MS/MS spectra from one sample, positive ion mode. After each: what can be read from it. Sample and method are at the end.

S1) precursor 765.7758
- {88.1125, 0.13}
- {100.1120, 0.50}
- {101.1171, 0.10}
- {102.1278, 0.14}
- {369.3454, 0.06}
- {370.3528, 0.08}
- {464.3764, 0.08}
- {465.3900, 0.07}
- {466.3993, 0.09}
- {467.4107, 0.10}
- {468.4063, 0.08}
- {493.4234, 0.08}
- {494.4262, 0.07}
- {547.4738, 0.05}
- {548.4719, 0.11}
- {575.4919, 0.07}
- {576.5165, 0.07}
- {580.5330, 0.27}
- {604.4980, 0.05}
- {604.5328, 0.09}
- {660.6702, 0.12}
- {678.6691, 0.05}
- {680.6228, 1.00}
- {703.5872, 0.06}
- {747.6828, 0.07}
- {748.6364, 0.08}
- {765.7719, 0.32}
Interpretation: Small ions: 102.1278 C6H16N+, 100.1120 C6H14N+, 88.1125 C5H14N+. tR 9.3 min.

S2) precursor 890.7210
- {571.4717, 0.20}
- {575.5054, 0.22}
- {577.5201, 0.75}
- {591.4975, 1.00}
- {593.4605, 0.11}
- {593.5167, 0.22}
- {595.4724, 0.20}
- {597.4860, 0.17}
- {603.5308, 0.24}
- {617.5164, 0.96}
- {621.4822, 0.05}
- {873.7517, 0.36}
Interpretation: The ion is C57H96NO6+. Likely class: Glycerolipids. tR 9.5 min.
Annotated peaks: 571.4717 C37H63O4+; 575.5054 C37H67O4+; 577.5201 C37H69O4+; 593.4605 C39H61O4+; 593.5167 C37H69O5+; 595.4724 C39H63O4+; 617.5164 C39H69O5+

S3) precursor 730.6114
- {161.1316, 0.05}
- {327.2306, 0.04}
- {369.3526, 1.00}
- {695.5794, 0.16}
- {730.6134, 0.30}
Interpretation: Ion formula probably C42H85NO6P+. Another ion of the same compound would help confirm this. tR 9.1 min.
Annotated peaks: 327.2306 C15H36O5P+; 369.3526 C27H45+; 695.5794 C42H80O5P+ (loss of H2O + NH3); 730.6134 C42H85NO6P+ (precursor)

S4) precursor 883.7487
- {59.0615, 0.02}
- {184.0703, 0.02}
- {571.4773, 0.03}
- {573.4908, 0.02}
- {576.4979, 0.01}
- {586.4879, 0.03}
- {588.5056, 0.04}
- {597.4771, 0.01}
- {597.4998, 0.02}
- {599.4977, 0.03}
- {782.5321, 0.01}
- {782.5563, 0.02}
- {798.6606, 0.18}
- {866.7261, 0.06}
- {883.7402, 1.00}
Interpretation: Precursor loses NH3 to 866.7261. Small ions: 59.0615 C2H7N2+. tR 9.8 min.

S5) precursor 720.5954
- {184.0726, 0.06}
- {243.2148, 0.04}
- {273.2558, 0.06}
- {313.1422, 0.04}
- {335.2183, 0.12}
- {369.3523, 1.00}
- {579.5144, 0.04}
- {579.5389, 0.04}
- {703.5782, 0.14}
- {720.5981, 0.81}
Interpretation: Tentatively CCCCCC(O)C=CC1C(=O)C=CC1CC=CCCCC(=O)OC1CCC2(C)C(=CCC3C2CCC2(C)C(C(C)CCCC(C)C)CCC32)C1 (C47H74O4, [M+NH4]+). A better scan would help confirm this. tR 9.3 min.
Annotated peaks: 369.3523 C27H45+; 579.5144 C40H67O2+; 579.5389 C37H71O4+; 720.5981 C47H78NO4+ (precursor)
Structure candidates for C47H74O4 [M+NH4]+, most likely first: CCCCCC(O)C=CC1C(=O)C=CC1CC=CCCCC(=O)OC1CCC2(C)C(=CCC3C2CCC2(C)C(C(C)CCCC(C)C)CCC32)C1 (0.56); not listed (0.44)

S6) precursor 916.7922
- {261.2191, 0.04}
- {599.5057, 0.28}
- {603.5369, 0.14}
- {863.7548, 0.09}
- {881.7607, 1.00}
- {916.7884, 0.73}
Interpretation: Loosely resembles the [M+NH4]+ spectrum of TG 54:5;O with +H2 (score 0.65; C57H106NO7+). Precursor loses H2O + NH3 to 881.7607. tR 9.3 min.

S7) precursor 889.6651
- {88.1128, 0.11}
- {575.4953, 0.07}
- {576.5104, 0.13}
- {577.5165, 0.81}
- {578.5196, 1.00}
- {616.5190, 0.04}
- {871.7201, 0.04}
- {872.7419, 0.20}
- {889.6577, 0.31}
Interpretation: Ion formula probably C55H94KO6+. tR 9.9 min.
Annotated peaks: 575.4953 C39H68K+; 577.5165 C39H70K+; 578.5196 C39H71K+•

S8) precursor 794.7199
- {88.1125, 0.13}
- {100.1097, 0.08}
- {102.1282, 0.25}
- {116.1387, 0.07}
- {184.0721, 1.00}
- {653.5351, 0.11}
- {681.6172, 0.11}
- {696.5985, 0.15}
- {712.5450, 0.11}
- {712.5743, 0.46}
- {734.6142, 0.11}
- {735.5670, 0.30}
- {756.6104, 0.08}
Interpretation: Small ions: 102.1282 C6H16N+, 88.1125 C5H14N+. tR 9.2 min.

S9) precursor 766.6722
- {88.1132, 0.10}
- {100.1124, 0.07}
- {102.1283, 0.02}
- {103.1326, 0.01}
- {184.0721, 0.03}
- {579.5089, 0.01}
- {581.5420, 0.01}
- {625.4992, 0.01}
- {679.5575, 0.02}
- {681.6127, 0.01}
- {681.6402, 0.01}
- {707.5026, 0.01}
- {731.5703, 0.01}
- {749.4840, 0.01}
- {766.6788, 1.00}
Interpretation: Small ions: 102.1283 C6H16N+, 100.1124 C6H14N+, 88.1132 C5H14N+. tR 9.1 min.

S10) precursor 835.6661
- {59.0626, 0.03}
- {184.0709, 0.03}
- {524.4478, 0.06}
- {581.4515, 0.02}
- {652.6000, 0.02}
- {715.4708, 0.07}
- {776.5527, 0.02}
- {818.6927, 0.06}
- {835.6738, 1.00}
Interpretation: Ion formula probably C49H92N2O6P+. tR 9.9 min.

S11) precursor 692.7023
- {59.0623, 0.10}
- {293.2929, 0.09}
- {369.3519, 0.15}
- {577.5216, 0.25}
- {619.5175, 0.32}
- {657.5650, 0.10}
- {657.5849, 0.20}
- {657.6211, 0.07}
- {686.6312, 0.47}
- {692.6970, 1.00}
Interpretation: Likely inorganic or metal-containing ion. tR 9.0 min.

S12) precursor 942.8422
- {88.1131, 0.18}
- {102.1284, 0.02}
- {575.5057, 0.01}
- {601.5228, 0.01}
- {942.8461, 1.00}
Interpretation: Small ions: 102.1284 C6H16N+, 88.1131 C5H14N+. tR 10.1 min.

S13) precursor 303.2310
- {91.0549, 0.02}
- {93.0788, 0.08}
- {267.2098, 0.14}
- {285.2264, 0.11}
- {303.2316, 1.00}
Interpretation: The ion is C20H31O2+. tR 9.2 min.

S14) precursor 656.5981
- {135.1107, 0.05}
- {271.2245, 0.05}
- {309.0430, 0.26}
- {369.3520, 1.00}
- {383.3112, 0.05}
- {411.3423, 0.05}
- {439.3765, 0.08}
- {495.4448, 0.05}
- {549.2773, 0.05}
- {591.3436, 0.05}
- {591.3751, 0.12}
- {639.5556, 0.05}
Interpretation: Ranked ion formulas (unconfirmed): C43H78NO3+, score 0.45. tR 9.5 min.

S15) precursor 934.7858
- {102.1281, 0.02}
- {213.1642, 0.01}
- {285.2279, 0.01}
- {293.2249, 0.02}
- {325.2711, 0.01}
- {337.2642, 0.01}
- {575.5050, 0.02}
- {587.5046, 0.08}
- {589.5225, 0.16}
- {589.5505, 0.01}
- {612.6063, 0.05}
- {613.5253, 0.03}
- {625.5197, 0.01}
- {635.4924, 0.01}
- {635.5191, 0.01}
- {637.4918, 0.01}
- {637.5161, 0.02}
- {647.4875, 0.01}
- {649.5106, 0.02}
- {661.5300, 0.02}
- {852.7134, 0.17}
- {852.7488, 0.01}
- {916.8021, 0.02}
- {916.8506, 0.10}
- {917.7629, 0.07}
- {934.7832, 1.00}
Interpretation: Precursor loses NH3 to 917.7629. Small ions: 102.1281 C6H16N+. tR 10.1 min.

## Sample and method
Run type: pooled QC
Method: QTOF positive mode
Data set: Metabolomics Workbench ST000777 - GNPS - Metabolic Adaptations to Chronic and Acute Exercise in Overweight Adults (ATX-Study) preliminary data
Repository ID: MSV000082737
